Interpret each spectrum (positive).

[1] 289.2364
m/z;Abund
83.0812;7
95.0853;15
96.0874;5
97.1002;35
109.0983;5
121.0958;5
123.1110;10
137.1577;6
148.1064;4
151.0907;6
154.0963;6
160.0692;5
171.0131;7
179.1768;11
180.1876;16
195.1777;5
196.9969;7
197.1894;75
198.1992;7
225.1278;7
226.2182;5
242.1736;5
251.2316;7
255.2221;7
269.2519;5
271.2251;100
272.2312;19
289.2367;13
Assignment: Probably MG 13:0, C16H32O4, as [M+H]+. A better scan would help confirm this. tR 6.0 min.
Peak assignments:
- 95.0853 = C7H11+
- 97.1002 = C7H13+
- 197.1894 = C13H25O+ (loss of C3H8O3)
- 271.2251 = C16H31O3+ (loss of H2O)
- 289.2367 = C16H33O4+ precursor

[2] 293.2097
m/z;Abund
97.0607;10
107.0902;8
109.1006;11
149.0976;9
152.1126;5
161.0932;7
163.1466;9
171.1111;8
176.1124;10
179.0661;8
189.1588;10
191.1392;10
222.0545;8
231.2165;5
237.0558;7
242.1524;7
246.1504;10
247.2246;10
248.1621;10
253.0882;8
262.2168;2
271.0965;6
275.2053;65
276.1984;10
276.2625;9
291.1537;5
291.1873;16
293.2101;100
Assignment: Tentative composition C18H29O3+. A better scan would help confirm this. Much of the strong signal is not assigned to this ion. tR 5.9 min.

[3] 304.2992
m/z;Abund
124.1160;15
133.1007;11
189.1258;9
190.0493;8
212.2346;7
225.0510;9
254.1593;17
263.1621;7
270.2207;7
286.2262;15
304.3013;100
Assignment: Tentative composition C21H38N+. tR 5.9 min.

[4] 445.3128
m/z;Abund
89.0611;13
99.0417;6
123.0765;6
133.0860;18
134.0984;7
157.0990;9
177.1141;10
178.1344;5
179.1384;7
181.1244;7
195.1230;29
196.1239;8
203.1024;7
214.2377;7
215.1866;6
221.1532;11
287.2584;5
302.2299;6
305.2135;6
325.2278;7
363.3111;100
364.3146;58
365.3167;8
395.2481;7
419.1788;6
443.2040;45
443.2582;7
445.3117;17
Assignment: Tentative composition C22H46NaO7+. This ion alone may not settle the call. tR 6.0 min.
Peak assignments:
- 99.0417 = C3H8NaO2+
- 133.0860 = C6H13O3+
- 195.1230 = C8H19O5+
- 221.1532 = C14H21O2+
- 287.2584 = C17H35O3+
- 363.3111 = C20H43O5+ (loss of C2H3NaO2)
- 445.3117 = C22H46NaO7+ precursor

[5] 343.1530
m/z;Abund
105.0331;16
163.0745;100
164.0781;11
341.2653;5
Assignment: Tentatively Di(propylene glycol) dibenzoate, CC(COCC(C)OC(=O)c1ccccc1)OC(=O)c1ccccc1 (C20H22O5, [M+H]+). tR 6.0 min.
Peak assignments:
- 105.0331 = C7H5O+
- 163.0745 = C10H11O2+
Ranked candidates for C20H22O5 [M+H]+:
- 0.61 Di(propylene glycol) dibenzoate, CC(COCC(C)OC(=O)c1ccccc1)OC(=O)c1ccccc1
- 0.11 2-(2-benzoyloxypropoxy)propyl benzoate, CC(COC(=O)c1ccccc1)OCC(C)OC(=O)c1ccccc1
- 0.10 3-(3-benzoyloxypropoxy)propyl benzoate, O=C(OCCCOCCCOC(=O)c1ccccc1)c1ccccc1
- 0.09 2-(1-benzoyloxypropan-2-yloxy)propyl benzoate, CC(COC(=O)c1ccccc1)OC(C)COC(=O)c1ccccc1
- 0.09 not listed

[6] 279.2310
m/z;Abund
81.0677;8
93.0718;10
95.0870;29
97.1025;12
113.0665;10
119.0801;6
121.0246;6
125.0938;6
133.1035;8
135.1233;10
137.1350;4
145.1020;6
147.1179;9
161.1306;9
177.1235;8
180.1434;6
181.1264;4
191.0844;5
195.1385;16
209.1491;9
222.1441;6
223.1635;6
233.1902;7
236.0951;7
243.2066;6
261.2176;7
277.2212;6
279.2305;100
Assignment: Ion C18H31O2+, likely [M+H]+ of C18H30O2; structure open. tR 5.9 min.

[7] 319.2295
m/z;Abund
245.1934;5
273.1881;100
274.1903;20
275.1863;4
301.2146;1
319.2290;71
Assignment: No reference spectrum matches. Candidate ion formulas, none certain: C17H35O3S+ 0.37. Losses from the precursor: C2H6O to 273.1881. tR 5.9 min.

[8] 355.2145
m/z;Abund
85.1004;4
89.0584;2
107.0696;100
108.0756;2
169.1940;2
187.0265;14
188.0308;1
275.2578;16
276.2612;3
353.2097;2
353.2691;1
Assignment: [M+H]+ of C16H34O6S; probably 2-(2-dodecoxyethoxy)ethyl hydrogen sulfate, CCCCCCCCCCCCOCCOCCOS(=O)(=O)O or a near isomer. tR 5.9 min.
Peak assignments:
- 107.0696 = C4H11O3+
- 187.0265 = C4H11O6S+
- 275.2578 = C16H35O3+ (loss of SO3)
Ranked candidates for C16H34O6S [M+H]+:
- 0.76 2-(2-dodecoxyethoxy)ethyl hydrogen sulfate, CCCCCCCCCCCCOCCOCCOS(=O)(=O)O
- 0.24 not listed

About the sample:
Source: Homo sapiens
Instrument: maXis
Preparation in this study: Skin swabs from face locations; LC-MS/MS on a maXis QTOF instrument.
Sample: time: end of washout, week 4; material: facial skin swab; treatment: no cleanser (washout, water only)
Title: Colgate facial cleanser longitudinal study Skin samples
